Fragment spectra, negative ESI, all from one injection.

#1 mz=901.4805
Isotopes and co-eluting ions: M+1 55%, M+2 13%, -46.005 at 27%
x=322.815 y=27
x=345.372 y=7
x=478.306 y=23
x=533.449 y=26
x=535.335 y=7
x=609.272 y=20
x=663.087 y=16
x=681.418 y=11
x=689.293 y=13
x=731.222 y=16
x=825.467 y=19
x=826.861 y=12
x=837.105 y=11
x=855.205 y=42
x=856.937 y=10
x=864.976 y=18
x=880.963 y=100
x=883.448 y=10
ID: Ion formula probably C45H73O18-. This scan alone may not settle the call. Much of the strong signal is not assigned to this ion. Retention 5342 s. Energy setting: 35.

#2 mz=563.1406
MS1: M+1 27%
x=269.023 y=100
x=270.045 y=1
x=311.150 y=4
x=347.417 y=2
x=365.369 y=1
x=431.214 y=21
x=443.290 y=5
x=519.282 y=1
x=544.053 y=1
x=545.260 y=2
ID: Ion formula probably C26H27O14-. This scan alone may not settle the call. Retention 5346 s. Energy setting: 35.

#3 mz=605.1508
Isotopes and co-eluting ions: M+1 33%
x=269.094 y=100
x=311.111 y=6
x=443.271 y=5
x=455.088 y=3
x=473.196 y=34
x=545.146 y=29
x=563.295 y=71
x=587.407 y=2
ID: Ion formula probably C28H29O15-. This scan alone may not settle the call. Much of the strong signal is not assigned to this ion. Retention 5354 s. Energy setting: 35.

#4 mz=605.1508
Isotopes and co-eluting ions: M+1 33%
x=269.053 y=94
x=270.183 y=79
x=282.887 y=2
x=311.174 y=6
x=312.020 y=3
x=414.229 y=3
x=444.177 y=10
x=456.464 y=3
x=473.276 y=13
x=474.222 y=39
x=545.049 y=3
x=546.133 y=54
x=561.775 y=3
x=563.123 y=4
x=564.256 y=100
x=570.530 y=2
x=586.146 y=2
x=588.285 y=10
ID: Ion formula probably C28H29O15-. This scan alone may not settle the call. Retention 5355 s. Energy setting: 35.

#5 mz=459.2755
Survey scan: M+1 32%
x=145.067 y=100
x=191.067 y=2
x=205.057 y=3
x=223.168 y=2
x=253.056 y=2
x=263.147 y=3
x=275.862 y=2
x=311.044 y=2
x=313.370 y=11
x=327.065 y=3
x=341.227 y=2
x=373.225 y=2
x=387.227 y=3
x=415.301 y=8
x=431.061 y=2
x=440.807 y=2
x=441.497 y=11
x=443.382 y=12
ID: Ion formula probably C27H39O6-. Retention 5361 s. Energy setting: 35.

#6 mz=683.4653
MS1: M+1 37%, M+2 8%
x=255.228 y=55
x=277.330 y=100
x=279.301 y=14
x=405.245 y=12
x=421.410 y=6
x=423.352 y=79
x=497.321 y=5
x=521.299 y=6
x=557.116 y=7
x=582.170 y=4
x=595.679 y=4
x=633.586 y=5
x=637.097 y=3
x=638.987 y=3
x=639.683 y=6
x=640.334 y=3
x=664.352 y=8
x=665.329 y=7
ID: Ion formula probably C38H68O8P-. This scan alone may not settle the call. Much of the strong signal is not assigned to this ion. Retention 5367 s. Energy setting: 35.

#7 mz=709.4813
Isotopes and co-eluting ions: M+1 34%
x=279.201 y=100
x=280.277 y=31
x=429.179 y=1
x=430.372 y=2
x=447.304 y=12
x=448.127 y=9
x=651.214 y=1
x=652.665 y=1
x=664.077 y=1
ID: Ion formula probably C40H70O8P-. This scan alone may not settle the call. Much of the strong signal is not assigned to this ion. Retention 5372 s. Energy setting: 35.

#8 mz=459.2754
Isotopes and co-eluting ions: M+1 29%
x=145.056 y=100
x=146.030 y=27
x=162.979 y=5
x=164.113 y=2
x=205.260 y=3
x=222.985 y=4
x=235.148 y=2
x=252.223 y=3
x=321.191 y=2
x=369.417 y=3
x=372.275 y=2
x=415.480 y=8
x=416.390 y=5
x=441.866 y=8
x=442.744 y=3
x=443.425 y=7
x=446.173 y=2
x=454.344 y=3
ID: Ion formula probably C27H39O6-. Much of the strong signal is not assigned to this ion. Retention 5373 s. Energy setting: 35.

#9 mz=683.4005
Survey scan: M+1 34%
x=253.087 y=5 = C16H13O3-
x=255.302 y=21
x=261.133 y=3
x=277.309 y=58
x=279.212 y=7 = C21H27-
x=341.128 y=2
x=353.408 y=2
x=405.177 y=15 = C18H29O10-
x=423.276 y=100 = C24H39O6-
x=449.114 y=3
x=495.491 y=2
x=497.249 y=2
x=521.453 y=3
x=525.350 y=2
x=598.530 y=2
x=623.360 y=2
x=625.799 y=3
x=665.721 y=7
ID: Ion formula probably C36H59O12-. Confidence 0.80. Retention 5380 s. Energy setting: 35.

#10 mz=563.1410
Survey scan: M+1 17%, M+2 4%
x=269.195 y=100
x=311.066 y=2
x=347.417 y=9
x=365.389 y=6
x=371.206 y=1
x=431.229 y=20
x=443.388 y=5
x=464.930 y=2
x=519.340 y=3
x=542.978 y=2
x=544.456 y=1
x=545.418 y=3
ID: Ion formula probably C26H27O14-. This scan alone may not settle the call. Much of the strong signal is not assigned to this ion. Retention 5383 s. Energy setting: 35.

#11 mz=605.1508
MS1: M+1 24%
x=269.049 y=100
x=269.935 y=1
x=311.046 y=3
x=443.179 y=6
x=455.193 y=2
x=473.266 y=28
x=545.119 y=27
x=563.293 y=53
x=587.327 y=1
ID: Ion formula probably C28H29O15-. This scan alone may not settle the call. Much of the strong signal is not assigned to this ion. Retention 5388 s. Energy setting: 35.

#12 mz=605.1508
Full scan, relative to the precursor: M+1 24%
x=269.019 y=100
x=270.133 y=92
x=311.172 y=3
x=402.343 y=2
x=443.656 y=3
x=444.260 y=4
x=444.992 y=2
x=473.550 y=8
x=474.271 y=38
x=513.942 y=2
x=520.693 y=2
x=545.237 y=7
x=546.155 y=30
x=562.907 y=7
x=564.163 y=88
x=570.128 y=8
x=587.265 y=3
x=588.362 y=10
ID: Ion formula probably C28H29O15-. This scan alone may not settle the call. Much of the strong signal is not assigned to this ion. Retention 5390 s. Energy setting: 35.

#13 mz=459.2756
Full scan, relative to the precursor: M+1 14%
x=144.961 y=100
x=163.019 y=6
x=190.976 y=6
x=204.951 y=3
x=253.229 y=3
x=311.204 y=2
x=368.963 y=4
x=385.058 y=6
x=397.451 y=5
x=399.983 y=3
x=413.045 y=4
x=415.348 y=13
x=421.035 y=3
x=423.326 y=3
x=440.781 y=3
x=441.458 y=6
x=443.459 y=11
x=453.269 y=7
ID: Ion formula probably C27H39O6-. This scan alone may not settle the call. Much of the strong signal is not assigned to this ion. Retention 5395 s. Energy setting: 35.

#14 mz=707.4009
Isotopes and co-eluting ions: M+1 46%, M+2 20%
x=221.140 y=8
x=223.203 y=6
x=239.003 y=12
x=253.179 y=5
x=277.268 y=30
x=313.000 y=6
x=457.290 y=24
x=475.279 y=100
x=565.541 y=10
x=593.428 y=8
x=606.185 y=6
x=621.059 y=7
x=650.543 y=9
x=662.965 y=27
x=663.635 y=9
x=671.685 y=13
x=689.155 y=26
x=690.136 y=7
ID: Ion formula probably C38H59O12-. Another ion of the same compound would help confirm this. Much of the strong signal is not assigned to this ion. Retention 5401 s. Energy setting: 35.

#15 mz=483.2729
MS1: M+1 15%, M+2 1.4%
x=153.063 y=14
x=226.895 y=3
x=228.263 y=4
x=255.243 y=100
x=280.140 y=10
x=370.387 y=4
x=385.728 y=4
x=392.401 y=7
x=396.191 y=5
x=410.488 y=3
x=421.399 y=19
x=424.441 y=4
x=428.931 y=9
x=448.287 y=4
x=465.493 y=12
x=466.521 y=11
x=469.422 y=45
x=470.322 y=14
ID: Ion formula probably C22H44O9P-. This scan alone may not settle the call. Much of the strong signal is not assigned to this ion. Retention 5413 s. Energy setting: 35.

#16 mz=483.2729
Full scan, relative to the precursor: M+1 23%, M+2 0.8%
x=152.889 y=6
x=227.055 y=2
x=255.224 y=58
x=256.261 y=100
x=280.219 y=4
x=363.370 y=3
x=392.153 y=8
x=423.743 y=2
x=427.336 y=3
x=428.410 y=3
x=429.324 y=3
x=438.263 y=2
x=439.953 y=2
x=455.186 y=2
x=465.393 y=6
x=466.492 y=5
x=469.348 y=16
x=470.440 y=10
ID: Ion formula probably C22H44O9P-. Much of the strong signal is not assigned to this ion. Retention 5416 s. Energy setting: 35.

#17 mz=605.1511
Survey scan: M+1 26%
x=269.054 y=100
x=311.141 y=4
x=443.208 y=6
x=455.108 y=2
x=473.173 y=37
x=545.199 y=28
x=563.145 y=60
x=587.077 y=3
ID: Ion formula probably C28H29O15-. This scan alone may not settle the call. Retention 5421 s. Energy setting: 35.

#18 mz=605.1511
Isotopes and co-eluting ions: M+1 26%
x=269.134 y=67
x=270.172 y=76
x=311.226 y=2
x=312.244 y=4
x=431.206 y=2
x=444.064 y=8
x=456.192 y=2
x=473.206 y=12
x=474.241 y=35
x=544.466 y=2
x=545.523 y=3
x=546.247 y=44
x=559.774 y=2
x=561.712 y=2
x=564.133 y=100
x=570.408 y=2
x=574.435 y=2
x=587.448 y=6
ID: Ion formula probably C28H29O15-. This scan alone may not settle the call. Much of the strong signal is not assigned to this ion. Retention 5423 s. Energy setting: 35.

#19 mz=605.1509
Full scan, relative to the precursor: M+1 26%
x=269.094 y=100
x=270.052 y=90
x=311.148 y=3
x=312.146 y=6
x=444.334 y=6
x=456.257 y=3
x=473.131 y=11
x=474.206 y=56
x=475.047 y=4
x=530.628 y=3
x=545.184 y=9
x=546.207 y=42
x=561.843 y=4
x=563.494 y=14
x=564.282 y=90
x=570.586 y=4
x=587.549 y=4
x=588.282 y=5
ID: Ion formula probably C28H29O15-. Much of the strong signal is not assigned to this ion. Retention 5425 s. Energy setting: 35.

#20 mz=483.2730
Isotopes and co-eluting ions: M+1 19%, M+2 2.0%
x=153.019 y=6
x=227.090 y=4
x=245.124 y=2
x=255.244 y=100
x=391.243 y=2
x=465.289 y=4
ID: Ion formula probably C22H44O9P-. This scan alone may not settle the call. Much of the strong signal is not assigned to this ion. Retention 5434 s. Energy setting: 35.

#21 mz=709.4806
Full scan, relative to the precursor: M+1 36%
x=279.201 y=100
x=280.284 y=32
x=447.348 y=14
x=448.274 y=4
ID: Ion formula probably C40H70O8P-. This scan alone may not settle the call. Much of the strong signal is not assigned to this ion. Retention 5437 s. Energy setting: 35.

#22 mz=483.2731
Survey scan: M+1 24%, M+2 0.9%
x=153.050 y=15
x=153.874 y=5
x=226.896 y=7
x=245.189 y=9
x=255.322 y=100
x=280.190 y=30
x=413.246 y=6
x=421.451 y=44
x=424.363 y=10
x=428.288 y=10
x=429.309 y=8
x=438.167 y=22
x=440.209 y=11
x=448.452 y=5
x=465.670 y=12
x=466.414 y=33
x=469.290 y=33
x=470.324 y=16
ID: Ion formula probably C22H44O9P-. This scan alone may not settle the call. Much of the strong signal is not assigned to this ion. Retention 5446 s. Energy setting: 35.

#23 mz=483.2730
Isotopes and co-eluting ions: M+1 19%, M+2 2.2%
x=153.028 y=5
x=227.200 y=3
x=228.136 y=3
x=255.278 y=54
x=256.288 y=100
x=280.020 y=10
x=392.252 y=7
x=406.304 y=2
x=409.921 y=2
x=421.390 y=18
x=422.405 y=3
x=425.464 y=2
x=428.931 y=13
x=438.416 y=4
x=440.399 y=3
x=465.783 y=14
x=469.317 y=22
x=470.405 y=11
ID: Ion formula probably C22H44O9P-. This scan alone may not settle the call. Much of the strong signal is not assigned to this ion. Retention 5449 s. Energy setting: 35.

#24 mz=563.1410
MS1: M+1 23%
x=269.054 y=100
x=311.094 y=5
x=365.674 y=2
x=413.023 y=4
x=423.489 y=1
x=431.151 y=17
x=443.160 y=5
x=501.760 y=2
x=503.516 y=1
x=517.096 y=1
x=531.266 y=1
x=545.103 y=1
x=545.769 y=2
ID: Ion formula probably C26H27O14-. This scan alone may not settle the call. Retention 5453 s. Energy setting: 35.

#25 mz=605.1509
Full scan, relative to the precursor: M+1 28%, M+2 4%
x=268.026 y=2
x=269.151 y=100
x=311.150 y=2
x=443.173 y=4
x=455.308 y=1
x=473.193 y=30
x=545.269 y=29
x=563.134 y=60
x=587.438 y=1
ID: Ion formula probably C28H29O15-. This scan alone may not settle the call. Much of the strong signal is not assigned to this ion. Retention 5455 s. Energy setting: 35.

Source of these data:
Listed for the study as a whole: Petroselinum crispum, blank sample
Acquired on: LTQ-FT (Thermo Fisher Scientific)
Sample: tissue: shoot; treatment: greenhouse grown, 15N labeled; cultivar: Paramount; organism: Petroselinum crispum
Dataset: LC-MS analysis of parsley
Repository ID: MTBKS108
